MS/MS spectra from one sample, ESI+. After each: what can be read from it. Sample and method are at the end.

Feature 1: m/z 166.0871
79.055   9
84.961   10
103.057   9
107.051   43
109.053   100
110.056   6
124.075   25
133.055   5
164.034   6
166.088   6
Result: [M+H]+ of C9H11NO2, probably Phenylalanine, NC(Cc1ccccc1)C(=O)O. This scan alone may not settle the call. Estimated probability 0.77. Retention time: 1.1 min.
Annotated peaks: 79.055 C6H7+; 107.051 C7H7O+; 109.053 C6H7NO+•; 166.088 precursor
Ranked candidates for C9H11NO2 [M+H]+: Phenylalanine, NC(Cc1ccccc1)C(=O)O: 77%; other: 23%

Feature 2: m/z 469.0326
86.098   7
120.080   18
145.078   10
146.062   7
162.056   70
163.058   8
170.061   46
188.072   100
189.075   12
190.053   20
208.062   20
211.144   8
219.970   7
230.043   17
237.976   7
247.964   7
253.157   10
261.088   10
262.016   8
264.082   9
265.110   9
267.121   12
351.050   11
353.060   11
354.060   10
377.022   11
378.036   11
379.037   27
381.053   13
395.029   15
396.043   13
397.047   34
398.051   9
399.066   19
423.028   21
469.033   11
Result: Neutral losses: CH2O2 to 423.028. Retention time: 2.3 min.

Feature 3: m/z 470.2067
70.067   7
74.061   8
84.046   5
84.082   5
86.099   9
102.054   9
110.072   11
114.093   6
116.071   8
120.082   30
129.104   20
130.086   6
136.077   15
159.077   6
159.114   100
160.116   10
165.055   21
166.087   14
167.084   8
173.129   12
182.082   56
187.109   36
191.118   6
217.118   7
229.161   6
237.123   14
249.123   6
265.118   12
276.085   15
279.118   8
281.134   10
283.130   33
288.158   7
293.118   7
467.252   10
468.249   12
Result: Low-mass fragments fit 159.114 C7H15N2O2+, 159.077 C6H11N2O3+, 136.077 C8H10NO+, 129.104 C6H13N2O+, 120.082 C8H10N+, 116.071 C5H10NO2+, 114.093 C6H12NO+, 110.072 C5H8N3+, 84.082 C5H10N+, 74.061 C3H8NO+. Retention time: 2.5 min.

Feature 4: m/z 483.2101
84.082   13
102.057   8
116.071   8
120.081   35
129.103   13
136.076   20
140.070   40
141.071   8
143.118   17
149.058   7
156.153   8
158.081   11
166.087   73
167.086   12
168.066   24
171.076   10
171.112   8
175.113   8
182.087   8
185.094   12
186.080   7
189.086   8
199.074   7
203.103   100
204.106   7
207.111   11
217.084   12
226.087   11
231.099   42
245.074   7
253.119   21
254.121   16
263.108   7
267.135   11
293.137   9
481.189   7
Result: Low-mass fragments fit 120.081 C8H10N+, 116.071 C5H10NO2+, 84.082 C5H10N+. Retention time: 2.6 min.

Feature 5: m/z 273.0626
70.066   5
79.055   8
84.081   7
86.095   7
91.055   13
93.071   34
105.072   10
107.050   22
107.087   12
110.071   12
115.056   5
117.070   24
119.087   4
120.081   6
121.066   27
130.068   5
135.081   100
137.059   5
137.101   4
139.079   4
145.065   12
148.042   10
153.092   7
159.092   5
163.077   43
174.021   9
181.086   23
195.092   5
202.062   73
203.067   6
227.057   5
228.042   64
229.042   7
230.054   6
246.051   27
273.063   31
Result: Ion C12H9N4O4+, likely [M+H]+ of C12H8N4O4; structure open. Retention time: 3.0 min.

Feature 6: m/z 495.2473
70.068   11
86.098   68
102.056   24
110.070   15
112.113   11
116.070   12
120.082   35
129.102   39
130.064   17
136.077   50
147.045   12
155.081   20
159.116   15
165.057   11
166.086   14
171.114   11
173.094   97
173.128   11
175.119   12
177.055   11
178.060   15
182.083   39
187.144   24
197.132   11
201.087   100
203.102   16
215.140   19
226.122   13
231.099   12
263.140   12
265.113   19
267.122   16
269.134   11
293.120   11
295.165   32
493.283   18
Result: Ion formula probably C23H35N4O8+. Estimated probability 0.56. Retention time: 3.0 min.
Annotated peaks: 86.098 C5H12N+; 102.056 C4H8NO2+; 112.113 C7H14N+; 120.082 C8H10N+; 136.077 C8H10NO+; 147.045 C9H7O2+; 166.086 C7H10N4O+•; 171.114 C8H15N2O2+; 173.094 C7H13N2O3+; 175.119 C6H15N4O2+; 182.083 C9H12NO3+; 215.140 C10H19N2O3+; 231.099 C9H15N2O5+; 263.140 C14H19N2O3+; 267.122 C9H19N2O7+; 269.134 C21H17+

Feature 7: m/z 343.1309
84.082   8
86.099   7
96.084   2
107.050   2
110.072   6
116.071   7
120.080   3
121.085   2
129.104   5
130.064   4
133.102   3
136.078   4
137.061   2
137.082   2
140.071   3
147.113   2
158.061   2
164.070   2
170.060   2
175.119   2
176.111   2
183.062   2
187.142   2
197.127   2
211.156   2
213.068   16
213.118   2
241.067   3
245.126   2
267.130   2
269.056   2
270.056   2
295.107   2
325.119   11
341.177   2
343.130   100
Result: Ion formula probably C18H19N2O5+. Retention time: 3.0 min.

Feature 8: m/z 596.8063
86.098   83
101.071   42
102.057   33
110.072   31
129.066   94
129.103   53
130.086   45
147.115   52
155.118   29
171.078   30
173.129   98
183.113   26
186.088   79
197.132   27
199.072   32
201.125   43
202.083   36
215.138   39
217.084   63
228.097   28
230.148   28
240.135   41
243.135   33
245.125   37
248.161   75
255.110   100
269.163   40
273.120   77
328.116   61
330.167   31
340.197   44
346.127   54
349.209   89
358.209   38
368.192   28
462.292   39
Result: Low-mass fragments fit 171.078 C7H11N2O3+, 129.066 C5H9N2O2+, 110.072 C5H8N3+, 101.071 C4H9N2O+, 86.098 C5H12N+. Retention time: 3.2 min.

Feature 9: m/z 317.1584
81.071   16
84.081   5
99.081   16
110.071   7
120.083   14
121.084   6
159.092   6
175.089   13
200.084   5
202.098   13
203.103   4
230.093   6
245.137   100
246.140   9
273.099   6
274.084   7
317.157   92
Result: Candidate ion formulas, none certain: C11H21N6O5+ 0.09. Low-mass fragments fit 159.092 C10H11N2+, 120.083 C8H10N+, 99.081 C6H11O+, 81.071 C6H9+. Retention time: 3.3 min.

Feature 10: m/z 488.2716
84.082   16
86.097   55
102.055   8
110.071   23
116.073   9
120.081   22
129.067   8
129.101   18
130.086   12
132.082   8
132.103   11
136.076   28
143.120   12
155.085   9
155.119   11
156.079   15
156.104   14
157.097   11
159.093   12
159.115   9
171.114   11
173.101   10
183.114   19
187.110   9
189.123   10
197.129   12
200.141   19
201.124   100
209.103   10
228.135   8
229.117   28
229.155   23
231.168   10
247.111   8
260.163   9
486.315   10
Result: Low-mass fragments fit 159.093 C10H11N2+, 156.104 C8H14NO2+, 132.082 C9H10N+, 120.081 C8H10N+, 102.055 C4H8NO2+, 86.097 C5H12N+, 84.082 C5H10N+. Retention time: 3.4 min.

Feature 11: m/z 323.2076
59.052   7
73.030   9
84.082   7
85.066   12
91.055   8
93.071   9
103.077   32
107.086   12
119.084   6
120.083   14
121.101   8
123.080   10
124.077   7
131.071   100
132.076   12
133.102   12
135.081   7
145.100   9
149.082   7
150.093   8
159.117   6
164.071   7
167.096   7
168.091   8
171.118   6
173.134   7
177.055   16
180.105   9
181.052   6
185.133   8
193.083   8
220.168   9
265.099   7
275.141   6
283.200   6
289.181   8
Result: Ion formula probably C15H31O7+. This ion alone may not settle the call. Estimated probability 0.58. Retention time: 3.9 min.
Annotated peaks: 85.066 C5H9O+; 91.055 C7H7+; 93.071 C7H9+; 103.077 C5H11O2+; 107.086 C8H11+; 121.101 C9H13+; 123.080 C8H11O+; 131.071 C6H11O3+; 133.102 C10H13+; 135.081 C9H11O+; 149.082 C6H13O4+; 159.117 C12H15+; 171.118 C13H15+; 173.134 C13H17+

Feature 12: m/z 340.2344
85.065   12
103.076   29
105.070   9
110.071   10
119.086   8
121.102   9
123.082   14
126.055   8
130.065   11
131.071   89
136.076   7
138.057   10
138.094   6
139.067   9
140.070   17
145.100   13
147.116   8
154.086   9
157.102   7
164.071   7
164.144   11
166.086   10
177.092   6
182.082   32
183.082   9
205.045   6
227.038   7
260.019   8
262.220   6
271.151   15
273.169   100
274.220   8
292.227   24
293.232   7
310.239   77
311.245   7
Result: Ion formula probably C15H34NO7+. This ion alone may not settle the call. Retention time: 4.0 min.

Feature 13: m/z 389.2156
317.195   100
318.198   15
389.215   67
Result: Ion formula probably C17H34NaO8+. Estimated probability 0.80. Retention time: 4.1 min.
Annotated peaks: 317.195 C14H30NaO6+; 389.215 precursor
Ranked candidates for C17H34O8 [M+Na]+: CCCCOCCOCCOCCOCCOCCOCCC(=O)O: 37%; other: 63%

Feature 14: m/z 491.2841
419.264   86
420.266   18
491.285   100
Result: Ion formula probably C22H44NaO10+. Estimated probability 0.53. Retention time: 4.5 min.
Annotated peaks: 419.264 C19H40NaO8+; 491.285 precursor
Ranked candidates for C22H44O10 [M+Na]+: CCC(C)COCCOCCOCCOCCOCCOCCOCCOCCC(=O)O: 46%; other: 54%

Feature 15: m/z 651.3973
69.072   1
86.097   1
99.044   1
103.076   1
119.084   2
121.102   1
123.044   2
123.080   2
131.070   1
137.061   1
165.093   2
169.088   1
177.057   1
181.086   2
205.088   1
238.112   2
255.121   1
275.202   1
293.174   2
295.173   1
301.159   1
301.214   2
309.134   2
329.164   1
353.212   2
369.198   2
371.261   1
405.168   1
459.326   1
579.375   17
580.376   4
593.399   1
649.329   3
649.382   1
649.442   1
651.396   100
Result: Low-mass fragments fit 137.061 C8H9O2+, 121.102 C9H13+, 86.097 C5H12N+. Retention time: 5.2 min.

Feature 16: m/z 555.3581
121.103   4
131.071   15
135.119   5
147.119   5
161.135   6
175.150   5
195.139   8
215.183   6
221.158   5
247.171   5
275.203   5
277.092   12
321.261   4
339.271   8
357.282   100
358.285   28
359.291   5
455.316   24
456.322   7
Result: Tentatively CC(CCC(=O)O)C1CCC2C3CCC4CC(OC5OC(CO)C(O)C(O)C5O)CCC4(C)C3CC(O)C12C or a related isomer (C30H50O9, [M+H]+). Estimated probability 0.50. Retention time: 5.3 min.
Annotated peaks: 131.071 C6H11O3+; 175.150 C13H19+; 195.139 C12H19O2+; 247.171 C16H23O2+; 275.203 C18H27O2+; 277.092 C11H17O8+; 357.282 C24H37O2+; 455.316 C29H43O4+
Ranked candidates for C30H50O9 [M+H]+: CC(CCC(=O)O)C1CCC2C3CC(OC4OC(CO)C(O)C(O)C4O)C4CC(O)CCC4(C)C3CCC12C: 15%; CC(CCC(=O)O)C1CCC2C3CCC4CC(OC5OC(CO)C(O)C(O)C5O)CCC4(C)C3CC(O)C12C: 9%; chenodeoxycholic acid-3-O-glucoside, CC(CCC(=O)O)C1CCC2C3C(O)CC4CC(OC5OC(CO)C(O)C(O)C5O)CCC4(C)C3CCC12C: 6%; other: 70%

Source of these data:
Species: Mus musculus
Instrument: maXis
Preparation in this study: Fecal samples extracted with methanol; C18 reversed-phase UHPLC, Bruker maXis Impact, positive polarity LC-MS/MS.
Extract: methanol
Material: feces
Method: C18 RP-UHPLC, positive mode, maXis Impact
Dataset: SEED Mouse Fecal
MassIVE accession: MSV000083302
